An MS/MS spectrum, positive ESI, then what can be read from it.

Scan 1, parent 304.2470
	111.117	100 "C8H15+"
	69.070	89 "C5H9+"
	153.018	20
	259.059	15
	149.023	14
	231.064	13
	123.044	9 "C7H7O2+"
	286.220	7
	113.060	6 "C6H9O2+"
Result: [M+NH4]+ of C16H30O4; a weak lead is 2,2,4-Trimethyl-1,3-pentadienol diisobutyrate, CC(C)C(=O)OCC(C)(C)C(OC(=O)C(C)C)C(C)C or something close to it. Class: Carboxylic acids and derivatives. Retention time: 485 s.
Candidates for C16H30O4 [M+NH4]+, with the chance of each: 0.48 2,2,4-Trimethyl-1,3-pentadienol diisobutyrate, CC(C)C(=O)OCC(C)(C)C(OC(=O)C(C)C)C(C)C | 0.52 none of these

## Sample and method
Listed for the study as a whole: Bacteria, Fungi
Instrument: Q Exactive Plus
Setting: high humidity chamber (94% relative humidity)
Material: building material coupon swab
Dataset: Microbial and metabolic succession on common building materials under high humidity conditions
